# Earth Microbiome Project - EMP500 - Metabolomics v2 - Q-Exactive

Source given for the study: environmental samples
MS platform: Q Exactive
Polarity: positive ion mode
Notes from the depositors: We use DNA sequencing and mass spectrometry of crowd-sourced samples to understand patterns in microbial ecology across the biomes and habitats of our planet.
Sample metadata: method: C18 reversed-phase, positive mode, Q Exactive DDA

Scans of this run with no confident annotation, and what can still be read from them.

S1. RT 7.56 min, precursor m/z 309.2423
67.055 -> 45 = C5H7+
69.070 -> 38 = C5H9+
71.086 -> 69 = C5H11+
79.054 -> 35 = C6H7+
81.070 -> 59 = C6H9+
93.070 -> 58 = C7H9+
95.085 -> 47 = C7H11+
99.080 -> 63 = C6H11O+
105.070 -> 31 = C8H9+
107.085 -> 51 = C8H11+
109.101 -> 35 = C8H13+
119.085 -> 26 = C9H11+
121.101 -> 41 = C9H13+
133.101 -> 33 = C10H13+
135.117 -> 38 = C10H15+
147.117 -> 23 = C11H15+
151.112 -> 66 = C10H15O+
161.132 -> 26 = C12H17+
179.143 -> 36 = C12H19O+
207.174 -> 22 = C14H23O+
277.216 -> 100 = C18H29O2+ (CH4O lost)
291.210 -> 26
Which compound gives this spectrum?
Likely the lipid FA 18:3;O methyl ester (C19H32O3, [M+H]+). Confidence 0.73.

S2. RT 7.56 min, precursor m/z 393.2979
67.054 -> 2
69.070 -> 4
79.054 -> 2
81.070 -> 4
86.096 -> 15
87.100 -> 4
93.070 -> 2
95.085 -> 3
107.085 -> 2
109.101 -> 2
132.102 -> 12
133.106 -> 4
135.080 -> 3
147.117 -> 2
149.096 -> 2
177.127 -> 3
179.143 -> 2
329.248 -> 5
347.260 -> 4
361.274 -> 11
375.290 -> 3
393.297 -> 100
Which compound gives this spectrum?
Fragments with one fitting formula: 147.117 C11H15+, 135.080 C9H11O+, 132.102 C6H14NO2+, 109.101 C8H13+, 107.085 C8H11+, 95.085 C7H11+, 93.070 C7H9+, 86.096 C5H12N+, 81.070 C6H9+, 79.054 C6H7+, 69.070 C5H9+, 67.054 C5H7+.

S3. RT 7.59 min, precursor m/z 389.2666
67.055 -> 14 = C5H7+
81.070 -> 21 = C6H9+
93.070 -> 13 = C7H9+
95.086 -> 17 = C7H11+
107.085 -> 15 = C8H11+
109.101 -> 14 = C8H13+
119.085 -> 16 = C9H11+
121.101 -> 16 = C9H13+
131.085 -> 15 = C10H11+
133.101 -> 15 = C10H13+
135.117 -> 16 = C10H15+
145.101 -> 18 = C11H13+
159.117 -> 13 = C12H15+
173.133 -> 19 = C13H17+
175.148 -> 13 = C13H19+
187.148 -> 13 = C14H19+
201.164 -> 13 = C15H21+
213.163 -> 14 = C16H21+
215.180 -> 14 = C16H23+
227.179 -> 16
297.257 -> 41 = C22H33+ (H5NaO4 lost)
389.265 -> 100 = C22H38NaO4+ precursor
What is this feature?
Best ion formula, uncertain: C22H38NaO4+. This ion alone may not settle the call. Confidence 0.66.

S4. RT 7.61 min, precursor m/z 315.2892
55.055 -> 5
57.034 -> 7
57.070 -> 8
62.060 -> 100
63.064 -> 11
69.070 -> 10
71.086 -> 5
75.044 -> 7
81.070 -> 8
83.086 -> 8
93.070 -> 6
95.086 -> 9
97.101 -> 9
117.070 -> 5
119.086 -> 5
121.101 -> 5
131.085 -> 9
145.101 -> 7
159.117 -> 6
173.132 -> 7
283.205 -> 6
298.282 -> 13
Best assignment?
Best ion formula, uncertain: C19H39O3+. This scan alone may not settle the call. Much of the strong signal is not assigned to this ion.

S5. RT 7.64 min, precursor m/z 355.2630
81.070 -> 16 = C6H9+
91.054 -> 18 = C7H7+
93.070 -> 18 = C7H9+
105.070 -> 16 = C8H9+
117.070 -> 23 = C9H9+
119.085 -> 19 = C9H11+
129.070 -> 20 = C10H9+
131.085 -> 25 = C10H11+
133.101 -> 18 = C10H13+
143.086 -> 23 = C11H11+
145.101 -> 24 = C11H13+
157.101 -> 19 = C12H13+
159.117 -> 24 = C12H15+
171.117 -> 26 = C13H15+
173.132 -> 17 = C13H17+
185.132 -> 20 = C14H17+
199.148 -> 21 = C15H19+
213.164 -> 16 = C16H21+
267.211 -> 26 = C20H27+ (C4H8O2 lost)
291.211 -> 24 = C22H27+ (C2H8O2 lost)
309.221 -> 40 = C22H29O+ (C2H6O lost)
355.263 -> 100 = C24H35O2+ precursor
Which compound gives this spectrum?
C24H35O2+; most likely C24H36O3 as [M+H-H2O]+. No structure assigned. Class: Fatty Acyls. Confidence 0.92.

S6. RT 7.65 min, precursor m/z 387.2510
69.070 -> 8 = C5H9+
79.054 -> 8 = C6H7+
81.070 -> 20 = C6H9+
83.049 -> 10 = C5H7O+
91.054 -> 8 = C7H7+
93.070 -> 8 = C7H9+
95.085 -> 21 = C7H11+
97.065 -> 100 = C6H9O+
97.101 -> 9 = C7H13+
105.070 -> 9 = C8H9+
109.065 -> 95 = C7H9O+
109.101 -> 11 = C8H13+
119.086 -> 9 = C9H11+
121.101 -> 10 = C9H13+
123.080 -> 10 = C8H11O+
123.117 -> 8 = C9H15+
133.101 -> 9 = C10H13+
135.117 -> 8 = C10H15+
161.132 -> 7 = C12H17+
299.237 -> 14 = C21H31O+ (CH5NaO3 lost)
369.315 -> 17
387.249 -> 42 = C22H36NaO4+ precursor
Identity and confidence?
Best ion formula, uncertain: C22H36NaO4+. Confidence 0.52.

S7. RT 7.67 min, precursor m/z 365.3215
67.055 -> 12 = C5H7+
69.070 -> 18 = C5H9+
72.081 -> 21
81.070 -> 21 = C6H9+
93.070 -> 14 = C7H9+
95.085 -> 24 = C7H11+
107.085 -> 17 = C8H11+
109.101 -> 22 = C8H13+
121.101 -> 18 = C9H13+
133.101 -> 12 = C10H13+
135.117 -> 33 = C10H15+
147.117 -> 18 = C11H15+
149.132 -> 13 = C11H17+
157.101 -> 13 = C12H13+
159.117 -> 17 = C12H15+
161.133 -> 15 = C12H17+
179.143 -> 11
193.122 -> 50
213.164 -> 13 = C16H21+
217.144 -> 12
347.258 -> 64
365.320 -> 100 = C27H41+ precursor
Best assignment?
Best ion formula, uncertain: C27H41+. This scan alone may not settle the call. Confidence 0.73.

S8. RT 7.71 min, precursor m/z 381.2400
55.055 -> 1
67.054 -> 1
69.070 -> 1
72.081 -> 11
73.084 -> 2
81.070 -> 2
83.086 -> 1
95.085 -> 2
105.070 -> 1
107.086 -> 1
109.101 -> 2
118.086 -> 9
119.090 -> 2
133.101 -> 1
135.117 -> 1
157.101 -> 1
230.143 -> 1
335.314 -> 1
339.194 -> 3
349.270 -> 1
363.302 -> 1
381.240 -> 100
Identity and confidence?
Neutral losses: C3H6 to 339.194. Fragments with one fitting formula: 157.101 C12H13+, 135.117 C10H15+, 133.101 C10H13+, 118.086 C5H12NO2+, 109.101 C8H13+, 107.086 C8H11+, 105.070 C8H9+, 95.085 C7H11+, 83.086 C6H11+, 81.070 C6H9+, 72.081 C4H10N+, 69.070 C5H9+, 67.054 C5H7+, 55.055 C4H7+.

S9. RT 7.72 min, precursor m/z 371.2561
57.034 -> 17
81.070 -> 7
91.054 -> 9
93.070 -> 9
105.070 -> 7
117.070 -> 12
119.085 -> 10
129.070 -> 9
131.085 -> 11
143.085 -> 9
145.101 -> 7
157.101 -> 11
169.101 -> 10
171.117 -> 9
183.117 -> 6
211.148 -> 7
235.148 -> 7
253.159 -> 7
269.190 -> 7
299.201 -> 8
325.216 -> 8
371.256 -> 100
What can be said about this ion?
Tentative formulas, best first: C22H36NaO3+ (score 0.11, explains 82%). Fragments with one fitting formula: 171.117 C13H15+, 169.101 C13H13+, 157.101 C12H13+, 145.101 C11H13+, 143.085 C11H11+, 131.085 C10H11+, 129.070 C10H9+, 119.085 C9H11+, 117.070 C9H9+, 105.070 C8H9+, 93.070 C7H9+, 91.054 C7H7+, 81.070 C6H9+, 57.034 C3H5O+.

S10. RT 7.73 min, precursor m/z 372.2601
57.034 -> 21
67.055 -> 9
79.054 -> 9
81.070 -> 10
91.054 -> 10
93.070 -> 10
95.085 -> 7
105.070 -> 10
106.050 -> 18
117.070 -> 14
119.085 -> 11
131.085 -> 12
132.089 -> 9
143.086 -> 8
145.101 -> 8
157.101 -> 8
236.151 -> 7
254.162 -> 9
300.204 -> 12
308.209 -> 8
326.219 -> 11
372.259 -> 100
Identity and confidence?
Neutral losses: C2H6O to 326.219. Fragments with one fitting formula: 157.101 C12H13+, 145.101 C11H13+, 143.086 C11H11+, 131.085 C10H11+, 119.085 C9H11+, 117.070 C9H9+, 106.050 C3H8NO3+, 105.070 C8H9+, 95.085 C7H11+, 93.070 C7H9+, 91.054 C7H7+, 81.070 C6H9+, 79.054 C6H7+, 67.055 C5H7+, 57.034 C3H5O+.

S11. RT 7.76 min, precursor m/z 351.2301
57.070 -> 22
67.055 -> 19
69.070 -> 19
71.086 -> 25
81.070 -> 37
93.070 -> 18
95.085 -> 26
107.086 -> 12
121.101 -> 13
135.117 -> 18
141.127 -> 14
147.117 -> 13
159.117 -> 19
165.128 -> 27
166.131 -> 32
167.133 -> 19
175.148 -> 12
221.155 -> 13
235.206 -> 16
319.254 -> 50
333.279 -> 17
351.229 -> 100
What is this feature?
Fragments with one fitting formula: 165.128 C11H17O+, 159.117 C12H15+, 147.117 C11H15+, 141.127 C9H17O+, 135.117 C10H15+, 121.101 C9H13+, 107.086 C8H11+, 95.085 C7H11+, 93.070 C7H9+, 81.070 C6H9+, 71.086 C5H11+, 69.070 C5H9+, 67.055 C5H7+, 57.070 C4H9+.

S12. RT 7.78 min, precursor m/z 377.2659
69.070 -> 6 = C5H9+
71.086 -> 3 = C5H11+
79.054 -> 2 = C6H7+
81.070 -> 6 = C6H9+
83.086 -> 3 = C6H11+
93.070 -> 3 = C7H9+
95.086 -> 4 = C7H11+
105.070 -> 2 = C8H9+
107.086 -> 3 = C8H11+
109.101 -> 3 = C8H13+
119.086 -> 3 = C9H11+
121.101 -> 3 = C9H13+
123.080 -> 6 = C8H11O+
123.117 -> 2 = C9H15+
131.086 -> 2 = C10H11+
133.101 -> 2 = C10H13+
147.117 -> 2 = C11H15+
151.111 -> 3 = C10H15O+
179.143 -> 11 = C12H19O+
321.241 -> 2 = C18H34NaO3+ (C3H4O lost)
331.263 -> 3
377.266 -> 100 = C21H38NaO4+ precursor
Annotation?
Best ion formula, uncertain: C21H38NaO4+. Confidence 0.76.

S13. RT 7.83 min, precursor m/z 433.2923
319.188 -> 3
347.219 -> 25 = C19H32NaO4+ (C5H10O lost)
415.282 -> 100 = C24H40NaO4+ (H2O lost)
433.293 -> 92 = C24H42NaO5+ precursor
Annotation?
C24H42NaO5+; most likely C24H42O5 as [M+Na]+. No structure assigned. Confidence 0.82.

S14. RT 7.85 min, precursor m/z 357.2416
67.055 -> 26 = C5H7+
69.070 -> 22 = C5H9+
81.070 -> 38 = C6H9+
91.054 -> 34 = C7H7+
93.070 -> 30 = C7H9+
95.085 -> 36 = C7H11+
105.070 -> 32 = C8H9+
117.070 -> 100 = C9H9+
119.085 -> 38 = C9H11+
121.101 -> 27 = C9H13+
131.085 -> 88 = C10H11+
133.101 -> 38 = C10H13+
145.101 -> 80 = C11H13+
147.117 -> 24 = C11H15+
159.117 -> 70 = C12H15+
171.117 -> 25 = C13H15+
173.132 -> 56 = C13H17+
185.132 -> 23 = C14H17+
187.148 -> 35 = C14H19+
201.163 -> 27 = C15H21+
311.237 -> 39 = C22H31O+ (CH2O2 lost)
357.239 -> 55 = C23H33O3+ precursor
What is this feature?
Best ion formula, uncertain: C23H33O3+. This scan alone may not settle the call. Confidence 0.83.

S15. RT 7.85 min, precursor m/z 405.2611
55.055 -> 6 = C4H7+
57.070 -> 6 = C4H9+
67.055 -> 6 = C5H7+
69.070 -> 13 = C5H9+
72.081 -> 5
81.070 -> 15 = C6H9+
83.086 -> 12 = C6H11+
91.054 -> 4 = C7H7+
93.070 -> 8 = C7H9+
95.086 -> 11 = C7H11+
97.101 -> 4 = C7H13+
107.086 -> 8 = C8H11+
109.101 -> 5 = C8H13+
118.086 -> 5
121.101 -> 9 = C9H13+
122.978 -> 4
149.132 -> 4 = C11H17+
191.106 -> 4 = C12H15O2+
227.144 -> 5
321.222 -> 8
369.213 -> 3
405.259 -> 100 = C22H38NaO5+ precursor
Which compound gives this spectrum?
C22H38NaO5+; most likely C22H38O5 as [M+Na]+. No structure assigned. This scan alone may not settle the call. Confidence 0.88.

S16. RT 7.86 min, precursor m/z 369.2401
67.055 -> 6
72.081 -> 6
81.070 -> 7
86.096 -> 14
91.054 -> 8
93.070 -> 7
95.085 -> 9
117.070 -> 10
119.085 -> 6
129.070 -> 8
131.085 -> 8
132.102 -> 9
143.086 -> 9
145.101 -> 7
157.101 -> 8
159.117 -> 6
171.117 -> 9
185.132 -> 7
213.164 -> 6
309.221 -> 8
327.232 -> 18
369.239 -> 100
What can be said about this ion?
Fragments with one fitting formula: 171.117 C13H15+, 159.117 C12H15+, 157.101 C12H13+, 145.101 C11H13+, 143.086 C11H11+, 132.102 C6H14NO2+, 131.085 C10H11+, 129.070 C10H9+, 117.070 C9H9+, 95.085 C7H11+, 93.070 C7H9+, 91.054 C7H7+, 86.096 C5H12N+, 81.070 C6H9+, 72.081 C4H10N+, 67.055 C5H7+.

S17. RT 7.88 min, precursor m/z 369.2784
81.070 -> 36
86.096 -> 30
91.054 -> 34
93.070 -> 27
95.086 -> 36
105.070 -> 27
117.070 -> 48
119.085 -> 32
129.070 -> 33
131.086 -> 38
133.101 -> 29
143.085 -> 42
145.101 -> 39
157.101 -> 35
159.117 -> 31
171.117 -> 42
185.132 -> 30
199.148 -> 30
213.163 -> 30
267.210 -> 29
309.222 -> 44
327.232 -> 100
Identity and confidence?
Neutral losses: C3H6 to 327.232. Fragments with one fitting formula: 171.117 C13H15+, 159.117 C12H15+, 157.101 C12H13+, 145.101 C11H13+, 143.085 C11H11+, 133.101 C10H13+, 131.086 C10H11+, 129.070 C10H9+, 119.085 C9H11+, 117.070 C9H9+, 105.070 C8H9+, 95.086 C7H11+, 93.070 C7H9+, 91.054 C7H7+, 86.096 C5H12N+, 81.070 C6H9+.

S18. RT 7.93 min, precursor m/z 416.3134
69.070 -> 4 = C5H9+
72.081 -> 16 = C4H10N+
81.070 -> 4 = C6H9+
86.096 -> 3
91.054 -> 3 = C7H7+
109.015 -> 3
119.085 -> 10 = C9H11+
120.081 -> 81 = C8H10N+
121.102 -> 4 = C9H13+
132.102 -> 13 = C6H14NO2+
145.066 -> 3
154.084 -> 5 = C6H13NNaO2+
166.086 -> 59 = C9H12NO2+
174.919 -> 3
416.315 -> 100 = C24H43NNaO3+ precursor
Identity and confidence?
Tentatively the lipid FA 18:2 amide of leucine (C24H43NO3, [M+Na]+). This ion alone may not settle the call. Confidence 0.60.

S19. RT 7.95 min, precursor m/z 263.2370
57.070 -> 14 = C4H9+
67.055 -> 30 = C5H7+
69.070 -> 12 = C5H9+
71.086 -> 11 = C5H11+
81.070 -> 56 = C6H9+
93.070 -> 20 = C7H9+
95.086 -> 58 = C7H11+
105.070 -> 12 = C8H9+
107.086 -> 17 = C8H11+
109.101 -> 41 = C8H13+
119.086 -> 16 = C9H11+
121.101 -> 23 = C9H13+
123.117 -> 17 = C9H15+
133.101 -> 25 = C10H13+
135.117 -> 18 = C10H15+
147.117 -> 16 = C11H15+
149.132 -> 15 = C11H17+
161.132 -> 21 = C12H17+
163.148 -> 12 = C12H19+
175.148 -> 15 = C13H19+ (C5H12O lost)
245.226 -> 65 = C18H29+ (H2O lost)
263.237 -> 100 = C18H31O+ precursor
Which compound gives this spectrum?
Ion formula C18H31O+; adduct and structure open. Class: Fatty Acyls. Confidence 1.00.

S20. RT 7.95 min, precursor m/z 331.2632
67.055 -> 16 = C5H7+
81.070 -> 28 = C6H9+
91.054 -> 11 = C7H7+
93.070 -> 14 = C7H9+
95.085 -> 27 = C7H11+
105.070 -> 14 = C8H9+
107.085 -> 13 = C8H11+
109.101 -> 18 = C8H13+
119.085 -> 17 = C9H11+
121.101 -> 21 = C9H13+
123.117 -> 11 = C9H15+
131.085 -> 8 = C10H11+
133.101 -> 22 = C10H13+
135.117 -> 17 = C10H15+
145.101 -> 8 = C11H13+
147.117 -> 16 = C11H15+
149.132 -> 11 = C11H17+
161.132 -> 19 = C12H17+
175.148 -> 16 = C13H19+
189.164 -> 9 = C14H21+
203.179 -> 8 = C15H23+
331.263 -> 100 = C22H35O2+ precursor
Identity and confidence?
Tentatively the lipid FA 22:4;O (C22H36O3, [M+H-H2O]+). Confidence 0.84.

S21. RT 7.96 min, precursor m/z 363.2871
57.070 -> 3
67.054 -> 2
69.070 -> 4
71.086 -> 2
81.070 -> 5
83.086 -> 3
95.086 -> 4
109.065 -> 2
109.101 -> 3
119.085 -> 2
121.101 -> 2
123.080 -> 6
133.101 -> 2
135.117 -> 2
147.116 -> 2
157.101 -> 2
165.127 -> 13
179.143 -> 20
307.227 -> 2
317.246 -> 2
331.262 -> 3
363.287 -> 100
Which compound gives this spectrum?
Tentative formulas, best first: C21H40NaO3+ (score 0.12, explains 88%). Neutral losses: CH4O to 331.262, C2H6O to 317.246. Fragments with one fitting formula: 157.101 C12H13+, 147.116 C11H15+, 135.117 C10H15+, 133.101 C10H13+, 123.080 C8H11O+, 121.101 C9H13+, 119.085 C9H11+, 109.101 C8H13+, 109.065 C7H9O+, 95.086 C7H11+, 83.086 C6H11+, 81.070 C6H9+, 71.086 C5H11+, 69.070 C5H9+, 67.054 C5H7+, 57.070 C4H9+.

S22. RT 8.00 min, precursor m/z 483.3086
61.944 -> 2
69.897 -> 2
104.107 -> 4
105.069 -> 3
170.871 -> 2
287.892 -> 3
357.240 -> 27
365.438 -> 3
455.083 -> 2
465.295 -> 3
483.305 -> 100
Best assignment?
Fragments with one fitting formula: 105.069 C8H9+, 104.107 C5H14NO+.
